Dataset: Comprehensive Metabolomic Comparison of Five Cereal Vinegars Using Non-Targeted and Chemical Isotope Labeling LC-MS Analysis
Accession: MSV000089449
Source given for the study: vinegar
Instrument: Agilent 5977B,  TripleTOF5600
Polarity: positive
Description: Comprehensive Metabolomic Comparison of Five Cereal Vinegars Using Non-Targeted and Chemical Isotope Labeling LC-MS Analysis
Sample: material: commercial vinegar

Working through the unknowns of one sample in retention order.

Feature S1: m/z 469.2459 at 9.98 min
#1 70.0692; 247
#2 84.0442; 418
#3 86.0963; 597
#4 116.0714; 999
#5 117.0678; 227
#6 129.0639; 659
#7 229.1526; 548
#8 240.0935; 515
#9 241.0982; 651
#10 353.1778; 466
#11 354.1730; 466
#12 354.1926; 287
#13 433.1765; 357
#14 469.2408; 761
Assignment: Ion C21H34N5O7+, likely [M+H]+ of C21H33N5O7; structure open. The selected precursor is its M+1 isotope peak.

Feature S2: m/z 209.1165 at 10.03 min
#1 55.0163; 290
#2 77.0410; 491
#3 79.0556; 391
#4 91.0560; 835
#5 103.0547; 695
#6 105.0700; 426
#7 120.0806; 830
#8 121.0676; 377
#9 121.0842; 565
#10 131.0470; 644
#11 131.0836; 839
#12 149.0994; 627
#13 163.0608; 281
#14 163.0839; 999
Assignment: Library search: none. No confident formula. Small ions: 105.0700 C8H9+, 103.0547 C8H7+.

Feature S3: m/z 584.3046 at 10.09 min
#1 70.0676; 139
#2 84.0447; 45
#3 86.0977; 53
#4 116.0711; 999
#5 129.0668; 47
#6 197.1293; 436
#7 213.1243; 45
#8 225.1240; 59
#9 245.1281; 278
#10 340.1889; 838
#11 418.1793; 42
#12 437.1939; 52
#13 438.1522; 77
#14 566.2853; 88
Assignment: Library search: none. No confident formula. Small ions: 116.0711 C5H10NO2+, 86.0977 C5H12N+.

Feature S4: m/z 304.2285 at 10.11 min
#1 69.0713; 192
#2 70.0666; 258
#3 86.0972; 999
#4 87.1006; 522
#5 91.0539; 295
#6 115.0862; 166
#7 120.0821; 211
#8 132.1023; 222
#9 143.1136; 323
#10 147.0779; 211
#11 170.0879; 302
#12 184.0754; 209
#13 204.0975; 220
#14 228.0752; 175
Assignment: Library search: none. No confident formula. Small ions: 120.0821 C8H10N+, 91.0539 C7H7+, 86.0972 C5H12N+. Often a marker: 120.0821 (phenylalanine immonium), 91.0539 (benzyl or tropylium); isomers are possible.

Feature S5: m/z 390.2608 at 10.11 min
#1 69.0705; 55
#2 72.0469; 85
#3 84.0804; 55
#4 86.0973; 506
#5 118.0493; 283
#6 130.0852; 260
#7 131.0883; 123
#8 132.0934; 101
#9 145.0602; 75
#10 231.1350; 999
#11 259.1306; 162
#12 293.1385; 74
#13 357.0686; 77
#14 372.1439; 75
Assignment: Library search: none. No confident formula. Small ions: 145.0602 C5H9N2O3+, 118.0493 C4H8NO3+, 86.0973 C5H12N+, 84.0804 C5H10N+, 69.0705 C5H9+. Often a marker: 86.0973 (leucine or isoleucine immonium); isomers are possible.

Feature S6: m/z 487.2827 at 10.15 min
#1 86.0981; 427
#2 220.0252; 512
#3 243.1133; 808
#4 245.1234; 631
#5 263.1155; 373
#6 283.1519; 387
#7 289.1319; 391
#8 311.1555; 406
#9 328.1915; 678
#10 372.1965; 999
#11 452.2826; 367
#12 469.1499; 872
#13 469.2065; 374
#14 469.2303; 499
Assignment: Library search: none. No confident formula.

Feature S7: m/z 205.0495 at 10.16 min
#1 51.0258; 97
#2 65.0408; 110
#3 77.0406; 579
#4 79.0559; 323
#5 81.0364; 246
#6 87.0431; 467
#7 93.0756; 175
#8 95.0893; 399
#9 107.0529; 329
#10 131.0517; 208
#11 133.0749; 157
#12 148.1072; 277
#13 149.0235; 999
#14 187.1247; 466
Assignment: Tentative composition C11H9O4+. Much of the strong signal is not assigned to this ion.

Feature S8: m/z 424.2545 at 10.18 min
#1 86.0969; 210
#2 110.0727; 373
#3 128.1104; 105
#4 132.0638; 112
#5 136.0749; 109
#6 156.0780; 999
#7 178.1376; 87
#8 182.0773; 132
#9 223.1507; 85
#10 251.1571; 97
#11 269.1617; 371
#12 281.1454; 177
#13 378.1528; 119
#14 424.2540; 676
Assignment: Tentative composition C20H34N5O5+.
Peaks:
  86.0969 = C5H12N+
  136.0749 = C8H10NO+
  182.0773 = C4H12N3O5+
  269.1617 = C12H21N4O3+
  424.2540 = C20H34N5O5+ (precursor)

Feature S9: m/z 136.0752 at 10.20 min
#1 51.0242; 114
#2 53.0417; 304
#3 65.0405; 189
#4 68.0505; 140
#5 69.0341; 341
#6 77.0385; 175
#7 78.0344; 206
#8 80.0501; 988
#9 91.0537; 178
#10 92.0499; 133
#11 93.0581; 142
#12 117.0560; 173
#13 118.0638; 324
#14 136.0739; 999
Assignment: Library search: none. No confident formula. Losses from the precursor: CH3NO to 91.0537. Small ions: 92.0499 C6H6N+, 80.0501 C5H6N+, 78.0344 C5H4N+, 77.0385 C6H5+, 68.0505 C4H6N+, 51.0242 C4H3+.

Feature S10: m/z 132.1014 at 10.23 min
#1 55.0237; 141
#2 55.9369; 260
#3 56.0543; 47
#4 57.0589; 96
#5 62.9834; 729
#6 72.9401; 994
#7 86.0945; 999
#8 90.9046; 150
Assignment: Tentative composition C6H14NO2+. The call may need more than this one scan. Much of the strong signal is not assigned to this ion.

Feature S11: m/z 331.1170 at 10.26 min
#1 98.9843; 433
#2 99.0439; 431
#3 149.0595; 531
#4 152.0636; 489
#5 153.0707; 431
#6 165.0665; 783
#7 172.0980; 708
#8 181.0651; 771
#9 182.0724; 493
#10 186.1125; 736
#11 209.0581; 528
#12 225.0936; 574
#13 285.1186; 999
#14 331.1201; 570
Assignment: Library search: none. No confident formula.

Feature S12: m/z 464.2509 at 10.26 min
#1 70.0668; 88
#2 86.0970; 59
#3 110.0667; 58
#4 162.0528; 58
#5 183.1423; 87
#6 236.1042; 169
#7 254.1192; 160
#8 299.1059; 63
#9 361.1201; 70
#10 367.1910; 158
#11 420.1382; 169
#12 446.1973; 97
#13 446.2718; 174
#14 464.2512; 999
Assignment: Tentative composition C20H35N5NaO6+. Another ion of the same compound would help confirm this.

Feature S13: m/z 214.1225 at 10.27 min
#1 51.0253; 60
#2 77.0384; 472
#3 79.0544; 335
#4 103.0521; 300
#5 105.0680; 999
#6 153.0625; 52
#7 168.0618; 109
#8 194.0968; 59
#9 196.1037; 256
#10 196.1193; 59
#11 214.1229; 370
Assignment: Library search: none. No confident formula. Small ions: 79.0544 C6H7+, 77.0384 C6H5+.

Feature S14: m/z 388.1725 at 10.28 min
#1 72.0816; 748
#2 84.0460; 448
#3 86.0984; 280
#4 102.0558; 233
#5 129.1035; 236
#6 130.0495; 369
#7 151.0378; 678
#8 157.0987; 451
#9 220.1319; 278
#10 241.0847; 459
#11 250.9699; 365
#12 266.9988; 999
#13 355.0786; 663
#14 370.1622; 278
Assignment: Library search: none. No confident formula. Losses from the precursor: H2O to 370.1622. Small ions: 130.0495 C5H8NO3+, 129.1035 C6H13N2O+, 102.0558 C4H8NO2+, 72.0816 C4H10N+.

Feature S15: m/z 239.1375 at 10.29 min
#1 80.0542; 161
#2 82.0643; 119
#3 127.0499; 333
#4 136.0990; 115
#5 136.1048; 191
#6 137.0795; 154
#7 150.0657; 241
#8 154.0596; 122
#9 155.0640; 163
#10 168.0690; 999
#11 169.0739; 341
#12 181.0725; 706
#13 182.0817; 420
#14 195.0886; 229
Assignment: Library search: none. Ranked ion formulas (unconfirmed): C12H19N2O3+ 0.63. If right, neutral C12H18N2O3, [M+H]+. Under C12H19N2O3+: assigned ions: 182.0817 C9H12NO3+, 127.0499 C5H7N2O2+, 82.0643 C5H8N+.
